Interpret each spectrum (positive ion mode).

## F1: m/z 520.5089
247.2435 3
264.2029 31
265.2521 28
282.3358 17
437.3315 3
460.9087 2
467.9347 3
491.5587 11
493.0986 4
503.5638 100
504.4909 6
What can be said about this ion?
The ion is C34H66NO2+. A better scan would help confirm this. Much of the strong signal is not assigned to this ion. It comes off at 50.1 min.

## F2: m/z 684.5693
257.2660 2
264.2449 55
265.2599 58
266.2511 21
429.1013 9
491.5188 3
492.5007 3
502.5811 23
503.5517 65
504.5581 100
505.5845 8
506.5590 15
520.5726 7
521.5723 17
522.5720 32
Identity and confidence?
Reads as inorganic or metal-containing ion. It comes off at 50.1 min.

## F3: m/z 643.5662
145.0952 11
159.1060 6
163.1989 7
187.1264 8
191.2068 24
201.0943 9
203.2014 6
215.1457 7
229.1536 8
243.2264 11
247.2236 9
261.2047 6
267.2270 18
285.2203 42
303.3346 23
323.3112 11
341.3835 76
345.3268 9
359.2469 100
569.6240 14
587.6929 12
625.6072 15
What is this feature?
Best ion formula, uncertain: C42H75O4+. A better scan would help confirm this. It comes off at 50.7 min.

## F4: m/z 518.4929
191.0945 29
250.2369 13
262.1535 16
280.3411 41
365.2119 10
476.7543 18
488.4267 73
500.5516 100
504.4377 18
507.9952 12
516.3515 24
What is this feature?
The ion is C34H64NO2+. A better scan would help confirm this. It comes off at 50.9 min.

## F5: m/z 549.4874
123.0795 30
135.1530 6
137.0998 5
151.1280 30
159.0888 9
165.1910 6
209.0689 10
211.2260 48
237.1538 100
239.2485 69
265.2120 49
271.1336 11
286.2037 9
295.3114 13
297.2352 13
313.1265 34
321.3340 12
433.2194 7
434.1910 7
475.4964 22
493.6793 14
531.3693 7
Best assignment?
The ion is C35H65O4+. A better scan would help confirm this. It comes off at 51.1 min.

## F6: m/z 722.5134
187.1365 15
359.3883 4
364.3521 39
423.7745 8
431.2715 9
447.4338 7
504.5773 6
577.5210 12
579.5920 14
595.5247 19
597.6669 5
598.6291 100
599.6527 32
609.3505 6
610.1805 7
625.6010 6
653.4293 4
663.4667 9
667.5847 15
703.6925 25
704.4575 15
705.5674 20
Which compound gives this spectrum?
The ion is C41H73NO7P+. A better scan would help confirm this. It comes off at 51.2 min.

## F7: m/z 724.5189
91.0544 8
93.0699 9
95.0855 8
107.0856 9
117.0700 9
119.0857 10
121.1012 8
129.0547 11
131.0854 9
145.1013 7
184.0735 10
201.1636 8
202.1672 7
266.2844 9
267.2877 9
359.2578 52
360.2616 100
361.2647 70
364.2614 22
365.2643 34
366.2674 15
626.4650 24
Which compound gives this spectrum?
Best ion formula, uncertain: C41H73NO7P+. The selected precursor is its M+2 isotope peak. It comes off at 51.3 min.

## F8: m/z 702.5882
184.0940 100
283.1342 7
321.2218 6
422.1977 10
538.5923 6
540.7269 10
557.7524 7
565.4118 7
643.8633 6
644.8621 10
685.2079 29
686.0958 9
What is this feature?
Best ion formula, uncertain: C40H80NO8+. Much of the strong signal is not assigned to this ion. It comes off at 51.6 min.

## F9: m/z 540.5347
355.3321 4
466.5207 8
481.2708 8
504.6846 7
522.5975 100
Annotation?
Best ion formula, uncertain: C34H70NO3+. Much of the strong signal is not assigned to this ion. It comes off at 51.7 min.

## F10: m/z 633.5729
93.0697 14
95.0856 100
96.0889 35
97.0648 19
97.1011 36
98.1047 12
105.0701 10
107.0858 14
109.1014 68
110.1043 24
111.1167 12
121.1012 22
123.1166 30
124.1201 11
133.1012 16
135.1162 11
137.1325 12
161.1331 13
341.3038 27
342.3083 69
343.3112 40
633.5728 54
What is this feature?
Best ion formula, uncertain: C41H75O4+. It comes off at 52.0 min.

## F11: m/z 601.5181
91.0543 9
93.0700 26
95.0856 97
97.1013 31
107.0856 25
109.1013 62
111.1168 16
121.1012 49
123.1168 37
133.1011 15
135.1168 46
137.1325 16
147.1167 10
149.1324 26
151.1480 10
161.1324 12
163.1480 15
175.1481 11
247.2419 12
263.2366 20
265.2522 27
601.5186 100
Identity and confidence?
Ion C39H69O4+, likely [M+H-H2O]+ of C39H70O5; structure open. It comes off at 52.4 min.
Peak formulas, by exact mass: 601.5186 = C39H69O4+ precursor | 265.2522 = C18H33O+ | 263.2366 = C18H31O+ | 247.2419 = C18H31+ | 175.1481 = C13H19+ | 163.1480 = C12H19+ | 161.1324 = C12H17+ | 151.1480 = C11H19+ | 149.1324 = C11H17+ | 147.1167 = C11H15+ | 137.1325 = C10H17+ | 135.1168 = C10H15+ | 133.1011 = C10H13+ | 123.1168 = C9H15+ | 121.1012 = C9H13+ | 111.1168 = C8H15+ | 109.1013 = C8H13+ | 107.0856 = C8H11+ | 97.1013 = C7H13+ | 95.0856 = C7H11+ | 93.0700 = C7H9+ | 91.0543 = C7H7+

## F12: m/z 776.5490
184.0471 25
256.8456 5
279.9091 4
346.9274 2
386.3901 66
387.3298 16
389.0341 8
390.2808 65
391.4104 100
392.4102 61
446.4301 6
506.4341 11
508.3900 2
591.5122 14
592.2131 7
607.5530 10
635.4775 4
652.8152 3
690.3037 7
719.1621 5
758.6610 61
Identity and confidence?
Best ion formula, uncertain: C45H77NO7P+. The selected precursor is its M+2 isotope peak. It comes off at 53.2 min.

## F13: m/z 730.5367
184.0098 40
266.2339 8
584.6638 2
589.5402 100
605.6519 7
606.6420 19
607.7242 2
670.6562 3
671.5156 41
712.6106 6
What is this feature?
The ion is C40H77NO8P+. A better scan would help confirm this. It comes off at 53.3 min.

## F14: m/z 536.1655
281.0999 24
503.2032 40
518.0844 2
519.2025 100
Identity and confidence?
Reads as siloxane background ion. A better scan would help confirm this. It comes off at 53.5 min.

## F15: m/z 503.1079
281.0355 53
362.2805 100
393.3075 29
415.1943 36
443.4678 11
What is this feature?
Reads as siloxane background ion. A better scan would help confirm this. It comes off at 53.6 min.

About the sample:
Organism: Homo sapiens
Instrument: LTQ Orbitrap Velos
Treatment: pandemic H1N1 influenza virus (Cal04)
Strain: Calu-3
Material: cultured lung cells, lipid extract
Method: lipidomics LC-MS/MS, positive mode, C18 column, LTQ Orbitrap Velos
Time: 48 h
Extract: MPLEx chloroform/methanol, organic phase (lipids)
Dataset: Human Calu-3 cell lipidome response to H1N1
